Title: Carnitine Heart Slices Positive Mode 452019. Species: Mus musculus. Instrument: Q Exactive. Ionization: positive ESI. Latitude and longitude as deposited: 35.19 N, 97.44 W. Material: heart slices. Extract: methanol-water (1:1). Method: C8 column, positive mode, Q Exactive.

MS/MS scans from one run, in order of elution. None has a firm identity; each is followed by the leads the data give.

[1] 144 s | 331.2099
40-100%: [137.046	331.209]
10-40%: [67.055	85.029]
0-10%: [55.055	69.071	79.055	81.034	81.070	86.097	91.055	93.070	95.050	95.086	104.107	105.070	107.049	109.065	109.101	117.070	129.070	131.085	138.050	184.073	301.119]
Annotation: Best ion formula, uncertain: C15H32NaO6+. This ion alone may not settle the call.

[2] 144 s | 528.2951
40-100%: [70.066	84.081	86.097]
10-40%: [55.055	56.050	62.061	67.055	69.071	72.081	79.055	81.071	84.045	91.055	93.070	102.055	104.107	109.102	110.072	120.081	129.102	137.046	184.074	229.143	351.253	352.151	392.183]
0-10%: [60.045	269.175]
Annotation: Fragments with one fitting formula: 120.081 C8H10N+, 109.102 C8H13+, 104.107 C5H14NO+, 102.055 C4H8NO2+, 93.070 C7H9+, 91.055 C7H7+, 86.097 C5H12N+, 84.081 C5H10N+, 84.045 C4H6NO+, 81.071 C6H9+, 79.055 C6H7+, 72.081 C4H10N+, 70.066 C4H8N+, 69.071 C5H9+, 67.055 C5H7+, 62.061 C2H8NO+, 60.045 C2H6NO+, 56.050 C3H6N+, 55.055 C4H7+. Often a marker: 120.081 (phenylalanine immonium), 104.107 (choline), 91.055 (benzyl or tropylium); isomers are possible. No confident formula. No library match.

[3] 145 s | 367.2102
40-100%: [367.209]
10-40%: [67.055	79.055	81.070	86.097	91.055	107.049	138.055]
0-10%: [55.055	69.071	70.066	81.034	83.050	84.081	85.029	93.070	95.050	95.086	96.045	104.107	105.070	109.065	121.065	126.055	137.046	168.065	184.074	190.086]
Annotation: Fragments with one fitting formula: 121.065 C8H9O+, 107.049 C7H7O+, 105.070 C8H9+, 104.107 C5H14NO+, 96.045 C5H6NO+, 95.086 C7H11+, 95.050 C6H7O+, 93.070 C7H9+, 91.055 C7H7+, 86.097 C5H12N+, 85.029 C4H5O2+, 84.081 C5H10N+, 83.050 C5H7O+, 81.070 C6H9+, 81.034 C5H5O+, 79.055 C6H7+, 70.066 C4H8N+, 69.071 C5H9+, 67.055 C5H7+, 55.055 C4H7+. Often a marker: 104.107 (choline), 91.055 (benzyl or tropylium), 84.081 (lysine or pipecolate immonium); isomers are possible. No confident formula. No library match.

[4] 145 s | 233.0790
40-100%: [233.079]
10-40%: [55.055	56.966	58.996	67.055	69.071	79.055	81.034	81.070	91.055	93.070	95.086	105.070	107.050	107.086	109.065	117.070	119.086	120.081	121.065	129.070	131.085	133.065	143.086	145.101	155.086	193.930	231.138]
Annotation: Fragments with one fitting formula: 155.086 C12H11+, 145.101 C11H13+, 143.086 C11H11+, 131.085 C10H11+, 119.086 C9H11+, 117.070 C9H9+, 109.065 C7H9O+, 107.086 C8H11+, 107.050 C7H7O+, 105.070 C8H9+, 95.086 C7H11+, 93.070 C7H9+, 91.055 C7H7+, 81.070 C6H9+, 81.034 C5H5O+, 79.055 C6H7+, 69.071 C5H9+, 67.055 C5H7+, 55.055 C4H7+. Often a marker: 91.055 (benzyl or tropylium); isomers are possible. No confident formula. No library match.

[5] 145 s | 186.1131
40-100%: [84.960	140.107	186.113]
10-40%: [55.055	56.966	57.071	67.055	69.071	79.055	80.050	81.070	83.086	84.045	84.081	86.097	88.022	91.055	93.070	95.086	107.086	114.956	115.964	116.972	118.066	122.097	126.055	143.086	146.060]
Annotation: Likely formula C9H15NO3 ([M+H]+, ion C9H16NO3+). Estimated probability 0.78.
Fragment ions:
  186.113 = C9H16NO3+ (precursor)
  140.107 = C8H14NO+ loss of CH2O2
  126.055 = C6H8NO2+ loss of C3H8O
  122.097 = C8H12N+ loss of CH2O2 + H2O
  118.066 = C8H8N+ loss of CH8O3
  107.086 = C8H11+ loss of CH5NO3
  95.086 = C7H11+ loss of C2H5NO3
  93.070 = C7H9+ loss of C2H7NO3
  91.055 = C7H7+ loss of C2H9NO3
  86.097 = C5H12N+
  84.081 = C5H10N+
  84.045 = C4H6NO+
  83.086 = C6H11+
  81.070 = C6H9+
  80.050 = C5H6N+
  79.055 = C6H7+
  69.071 = C5H9+
  67.055 = C5H7+
  57.071 = C4H9+
  55.055 = C4H7+

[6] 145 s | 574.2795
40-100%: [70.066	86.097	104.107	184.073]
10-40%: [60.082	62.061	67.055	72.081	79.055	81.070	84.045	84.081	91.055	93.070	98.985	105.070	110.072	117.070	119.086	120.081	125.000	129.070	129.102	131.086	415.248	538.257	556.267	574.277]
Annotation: Fragments with one fitting formula: 131.086 C10H11+, 129.070 C10H9+, 120.081 C8H10N+, 119.086 C9H11+, 117.070 C9H9+, 105.070 C8H9+, 104.107 C5H14NO+, 93.070 C7H9+, 91.055 C7H7+, 86.097 C5H12N+, 84.081 C5H10N+, 84.045 C4H6NO+, 81.070 C6H9+, 79.055 C6H7+, 72.081 C4H10N+, 70.066 C4H8N+, 67.055 C5H7+, 62.061 C2H8NO+, 60.082 C3H10N+. Often a marker: 104.107 (choline), 91.055 (benzyl or tropylium), 84.081 (lysine or pipecolate immonium); isomers are possible. No confident formula. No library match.

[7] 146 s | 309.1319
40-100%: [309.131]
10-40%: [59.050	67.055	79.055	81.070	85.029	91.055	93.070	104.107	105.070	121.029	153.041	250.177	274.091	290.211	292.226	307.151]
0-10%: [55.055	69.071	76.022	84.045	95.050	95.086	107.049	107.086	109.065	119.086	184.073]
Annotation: Fragments with one fitting formula: 119.086 C9H11+, 107.086 C8H11+, 105.070 C8H9+, 104.107 C5H14NO+, 95.086 C7H11+, 95.050 C6H7O+, 93.070 C7H9+, 91.055 C7H7+, 85.029 C4H5O2+, 84.045 C4H6NO+, 81.070 C6H9+, 79.055 C6H7+, 69.071 C5H9+, 67.055 C5H7+, 59.050 C3H7O+, 55.055 C4H7+. Often a marker: 104.107 (choline), 91.055 (benzyl or tropylium), 84.045 (glutamate or glutamine fragment); isomers are possible. No confident formula. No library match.

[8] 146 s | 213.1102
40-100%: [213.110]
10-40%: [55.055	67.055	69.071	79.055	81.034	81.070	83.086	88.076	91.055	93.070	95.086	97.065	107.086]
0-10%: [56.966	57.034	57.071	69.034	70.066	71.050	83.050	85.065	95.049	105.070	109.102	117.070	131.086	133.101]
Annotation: Fragments with one fitting formula: 133.101 C10H13+, 88.076 C4H10NO+, 85.065 C5H9O+, 83.086 C6H11+, 71.050 C4H7O+, 70.066 C4H8N+, 69.071 C5H9+, 57.071 C4H9+, 57.034 C3H5O+, 55.055 C4H7+. Often a marker: 70.066 (proline immonium); isomers are possible. No confident formula. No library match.

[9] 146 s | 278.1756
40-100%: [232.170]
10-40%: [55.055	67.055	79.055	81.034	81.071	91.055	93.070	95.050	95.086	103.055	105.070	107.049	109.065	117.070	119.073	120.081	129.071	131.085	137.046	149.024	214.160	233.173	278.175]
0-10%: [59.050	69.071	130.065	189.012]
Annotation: Likely formula C16H23NO3 ([M+H]+, ion C16H24NO3+). Estimated probability 0.89.
Fragment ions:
  278.175 = C16H24NO3+ (precursor)
  232.170 = C15H22NO+ loss of CH2O2
  214.160 = C15H20N+ loss of CH2O2 + H2O
  149.024 = C8H5O3+
  131.085 = C10H11+
  130.065 = C9H8N+
  129.071 = C10H9+
  120.081 = C8H10N+
  119.073 = C8H9N+•
  117.070 = C9H9+
  109.065 = C7H9O+
  107.049 = C7H7O+
  105.070 = C8H9+
  103.055 = C8H7+
  95.086 = C7H11+
  95.050 = C6H7O+
  93.070 = C7H9+
  91.055 = C7H7+
  81.071 = C6H9+
  81.034 = C5H5O+
  79.055 = C6H7+
  69.071 = C5H9+
  67.055 = C5H7+
  59.050 = C3H7O+
  55.055 = C4H7+

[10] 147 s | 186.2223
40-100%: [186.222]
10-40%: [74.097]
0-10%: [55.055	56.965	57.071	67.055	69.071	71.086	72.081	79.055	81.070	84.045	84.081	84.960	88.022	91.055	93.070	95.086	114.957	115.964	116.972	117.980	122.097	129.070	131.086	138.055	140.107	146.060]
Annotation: Best ion formula, uncertain: C12H28N+.

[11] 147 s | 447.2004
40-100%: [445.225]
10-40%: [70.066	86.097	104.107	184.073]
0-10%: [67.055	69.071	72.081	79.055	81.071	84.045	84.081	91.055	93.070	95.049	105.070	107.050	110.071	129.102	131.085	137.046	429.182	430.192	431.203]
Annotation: Fragments with one fitting formula: 110.071 C5H8N3+, 105.070 C8H9+, 104.107 C5H14NO+, 91.055 C7H7+, 86.097 C5H12N+, 84.081 C5H10N+, 81.071 C6H9+, 79.055 C6H7+, 70.066 C4H8N+, 67.055 C5H7+. No confident formula. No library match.

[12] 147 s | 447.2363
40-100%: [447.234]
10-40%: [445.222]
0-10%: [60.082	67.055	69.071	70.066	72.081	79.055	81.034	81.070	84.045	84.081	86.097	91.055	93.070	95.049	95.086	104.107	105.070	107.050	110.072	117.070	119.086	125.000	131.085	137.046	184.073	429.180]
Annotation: Fragments with one fitting formula: 131.085 C10H11+, 119.086 C9H11+, 117.070 C9H9+, 107.050 C7H7O+, 105.070 C8H9+, 104.107 C5H14NO+, 95.086 C7H11+, 95.049 C6H7O+, 93.070 C7H9+, 91.055 C7H7+, 86.097 C5H12N+, 84.081 C5H10N+, 84.045 C4H6NO+, 81.070 C6H9+, 81.034 C5H5O+, 79.055 C6H7+, 72.081 C4H10N+, 70.066 C4H8N+, 69.071 C5H9+, 67.055 C5H7+, 60.082 C3H10N+. Often a marker: 104.107 (choline), 91.055 (benzyl or tropylium), 84.081 (lysine or pipecolate immonium); isomers are possible. No confident formula. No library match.

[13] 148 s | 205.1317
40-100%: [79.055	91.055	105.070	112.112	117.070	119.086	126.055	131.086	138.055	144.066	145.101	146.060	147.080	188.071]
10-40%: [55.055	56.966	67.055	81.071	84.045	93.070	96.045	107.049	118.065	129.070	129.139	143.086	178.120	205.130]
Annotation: Best ion formula, uncertain: C10H18N2NaO+. This scan alone may not settle the call. Estimated probability 0.81.
Fragment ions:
  205.130 = C10H18N2NaO+ (precursor)
  178.120 = C9H17NNaO+ loss of HCN
  131.086 = C10H11+ loss of H7N2NaO
  129.139 = C7H17N2+ loss of C3HNaO
  119.086 = C9H11+ loss of CH7N2NaO
  118.065 = C8H8N+ loss of C2H10NNaO
  117.070 = C9H9+ loss of CH9N2NaO
  112.112 = C7H14N+ loss of C3H4NNaO
  107.049 = C7H7O+ loss of C3H11N2Na
  105.070 = C8H9+
  96.045 = C5H6NO+
  93.070 = C7H9+
  91.055 = C7H7+
  84.045 = C4H6NO+
  81.071 = C6H9+
  79.055 = C6H7+
  67.055 = C5H7+
  55.055 = C4H7+

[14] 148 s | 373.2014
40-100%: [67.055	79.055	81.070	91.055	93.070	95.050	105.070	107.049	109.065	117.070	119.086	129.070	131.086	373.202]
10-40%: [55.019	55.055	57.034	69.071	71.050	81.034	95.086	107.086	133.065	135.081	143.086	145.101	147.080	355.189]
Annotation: Fragments with one fitting formula: 145.101 C11H13+, 143.086 C11H11+, 131.086 C10H11+, 129.070 C10H9+, 119.086 C9H11+, 117.070 C9H9+, 107.086 C8H11+, 105.070 C8H9+, 95.086 C7H11+, 95.050 C6H7O+, 93.070 C7H9+, 91.055 C7H7+, 81.070 C6H9+, 81.034 C5H5O+, 79.055 C6H7+, 71.050 C4H7O+, 69.071 C5H9+, 67.055 C5H7+, 57.034 C3H5O+, 55.055 C4H7+, 55.019 C3H3O+. Often a marker: 91.055 (benzyl or tropylium); isomers are possible. No confident formula. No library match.

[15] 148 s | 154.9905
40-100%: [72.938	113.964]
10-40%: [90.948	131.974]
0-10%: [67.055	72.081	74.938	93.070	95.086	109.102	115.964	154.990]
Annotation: Likely iron adduct ion: FeC4H7N2O+. Estimated probability 0.94.

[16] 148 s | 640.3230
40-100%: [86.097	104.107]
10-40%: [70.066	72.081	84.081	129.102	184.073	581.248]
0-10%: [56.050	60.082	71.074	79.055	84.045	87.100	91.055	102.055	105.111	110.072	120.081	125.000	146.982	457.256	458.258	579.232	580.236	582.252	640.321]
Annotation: Best ion formula, uncertain: C30H52NNaO10P+. This ion alone may not settle the call. Estimated probability 0.54.
Fragment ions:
  640.321 = C30H52NNaO10P+ (precursor)
  581.248 = C27H43NaO10P+ loss of C3H9N
  146.982 = C2H5NaO4P+
  120.081 = C8H10N+
  104.107 = C5H14NO+
  86.097 = C5H12N+
  84.081 = C5H10N+
  84.045 = C4H6NO+
  72.081 = C4H10N+
  70.066 = C4H8N+
  60.082 = C3H10N+
  56.050 = C3H6N+

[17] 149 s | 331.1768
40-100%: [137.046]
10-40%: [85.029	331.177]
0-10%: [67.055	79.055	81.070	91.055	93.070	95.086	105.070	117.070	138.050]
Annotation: Tentative formulas, best first: C17H23N4O3+ (score 0.72, explains 96%). Top candidate: [M+H]+ of C17H22N4O3. Assuming C17H23N4O3+: fragments: 137.046 C5H5N4O+, 91.055 C7H7+, 85.029 C4H5O2+, 81.070 C6H9+, 79.055 C6H7+, 67.055 C5H7+. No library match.

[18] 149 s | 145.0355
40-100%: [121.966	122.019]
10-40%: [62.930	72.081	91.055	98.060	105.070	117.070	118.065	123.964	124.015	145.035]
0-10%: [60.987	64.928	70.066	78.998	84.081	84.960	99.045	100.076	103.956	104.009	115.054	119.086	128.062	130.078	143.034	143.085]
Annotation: Fragments with one fitting formula: 99.045 C5H7O2+. No confident formula. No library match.

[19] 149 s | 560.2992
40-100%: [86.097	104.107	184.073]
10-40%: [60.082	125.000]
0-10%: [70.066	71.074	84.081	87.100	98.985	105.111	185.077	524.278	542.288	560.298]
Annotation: Fragments with one fitting formula: 104.107 C5H14NO+, 86.097 C5H12N+, 84.081 C5H10N+, 70.066 C4H8N+, 60.082 C3H10N+. Often a marker: 104.107 (choline); isomers are possible. No confident formula. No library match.
